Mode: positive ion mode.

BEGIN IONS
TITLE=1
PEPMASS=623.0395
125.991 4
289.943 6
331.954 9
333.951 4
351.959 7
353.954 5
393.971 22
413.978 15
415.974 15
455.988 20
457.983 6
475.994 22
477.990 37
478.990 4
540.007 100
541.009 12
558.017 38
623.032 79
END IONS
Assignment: Reads as inorganic or metal-containing ion. A better scan would help confirm this. Confidence 0.72. Retention 1 s.

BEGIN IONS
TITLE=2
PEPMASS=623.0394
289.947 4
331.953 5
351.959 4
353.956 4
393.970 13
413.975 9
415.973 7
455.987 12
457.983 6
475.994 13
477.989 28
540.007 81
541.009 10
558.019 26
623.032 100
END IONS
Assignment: Reads as inorganic or metal-containing ion. A better scan would help confirm this. Confidence 0.74. Retention 4 s.

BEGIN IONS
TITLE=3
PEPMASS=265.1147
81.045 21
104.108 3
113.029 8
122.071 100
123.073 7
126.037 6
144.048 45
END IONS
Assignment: Ion formula probably C12H17N4OS+. A better scan would help confirm this. Confidence 0.87. Retention 14 s.
Assigned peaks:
144.048 C6H10NOS+
126.037 C6H8NS+
122.071 C6H8N3+
81.045 C4H5N2+

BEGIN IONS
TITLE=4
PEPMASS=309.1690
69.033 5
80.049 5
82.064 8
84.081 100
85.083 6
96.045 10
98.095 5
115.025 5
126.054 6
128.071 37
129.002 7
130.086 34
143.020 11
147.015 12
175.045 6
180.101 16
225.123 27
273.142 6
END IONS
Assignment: [M+H]+ of C12H24N2O7, probably fructosyl-lysine, NC(CCCCNCC(=O)C(O)C(O)C(O)CO)C(=O)O. A better scan would help confirm this. Confidence 0.74. Retention 14 s.
Assigned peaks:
273.142 C12H21N2O5+ loss of 2 H2O
225.123 C11H17N2O3+ loss of CH8O4
180.101 C10H14NO2+
130.086 C6H12NO2+ from *CCCCC(N)C(=O)O
129.002 CH5O7+
128.071 C6H10NO2+
126.054 C6H8NO2+
98.095 C6H12N+
96.045 C5H6NO+
84.081 C5H10N+
82.064 C5H8N+
80.049 C5H6N+
69.033 C4H5O+
Structure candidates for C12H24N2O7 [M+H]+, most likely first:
fructosyl-lysine, NC(CCCCNCC(=O)C(O)C(O)C(O)CO)C(=O)O (0.74)
not listed (0.26)

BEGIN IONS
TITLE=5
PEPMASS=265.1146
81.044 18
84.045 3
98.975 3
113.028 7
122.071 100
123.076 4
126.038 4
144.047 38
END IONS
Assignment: Ion formula probably C12H17N4OS+. A better scan would help confirm this. Confidence 0.90. Retention 15 s.
Assigned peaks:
144.047 C6H10NOS+
126.038 C6H8NS+
122.071 C6H8N3+
81.044 C4H5N2+

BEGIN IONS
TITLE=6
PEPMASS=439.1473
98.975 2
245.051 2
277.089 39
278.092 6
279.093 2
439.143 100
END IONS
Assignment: Ion formula probably C15H28NaO13+. A better scan would help confirm this. Confidence 0.63. Retention 16 s.
Assigned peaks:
439.143 C15H28NaO13+ (precursor)
277.089 C9H18NaO8+
245.051 C6H13O10+

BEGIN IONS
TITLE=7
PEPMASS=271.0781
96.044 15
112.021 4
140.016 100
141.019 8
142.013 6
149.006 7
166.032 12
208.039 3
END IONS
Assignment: Tentatively 3-(Cystein-S-yl)paracetamol, CC(=O)Nc1ccc(O)c(SCC(N)C(=O)O)c1 (C11H14N2O4S, [M+H]+). A better scan would help confirm this. Confidence 0.69. Retention 26 s.
Assigned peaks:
166.032 C8H8NOS+
149.006 C8H5OS+
142.013 C5H4NO4+
140.016 C6H6NOS+
112.021 C5H6NS+
96.044 C5H6NO+
Structure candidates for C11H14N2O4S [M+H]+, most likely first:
3-(Cystein-S-yl)paracetamol, CC(=O)Nc1ccc(O)c(SCC(N)C(=O)O)c1 (0.69)
not listed (0.31)

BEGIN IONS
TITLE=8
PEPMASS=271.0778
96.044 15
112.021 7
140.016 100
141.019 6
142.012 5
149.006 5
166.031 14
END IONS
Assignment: [M+H]+ of C11H14N2O4S, probably 3-(Cystein-S-yl)paracetamol, CC(=O)Nc1ccc(O)c(SCC(N)C(=O)O)c1. Confidence 0.75. Retention 28 s.
Assigned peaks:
166.031 C8H8NOS+
149.006 C8H5OS+
142.012 C5H4NO4+
140.016 C6H6NOS+
112.021 C5H6NS+
96.044 C5H6NO+
Structure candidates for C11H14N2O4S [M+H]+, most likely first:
3-(Cystein-S-yl)paracetamol, CC(=O)Nc1ccc(O)c(SCC(N)C(=O)O)c1 (0.75)
not listed (0.25)

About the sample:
Organism or sample type: Homo sapiens
MS platform: maXis
Preparation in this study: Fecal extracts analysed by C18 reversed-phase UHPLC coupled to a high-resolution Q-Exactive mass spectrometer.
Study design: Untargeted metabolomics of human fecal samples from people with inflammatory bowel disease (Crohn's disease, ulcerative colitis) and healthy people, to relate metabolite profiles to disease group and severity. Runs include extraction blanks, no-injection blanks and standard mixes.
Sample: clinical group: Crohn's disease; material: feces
Project: IBD Severity Part 2 Human Samples
MassIVE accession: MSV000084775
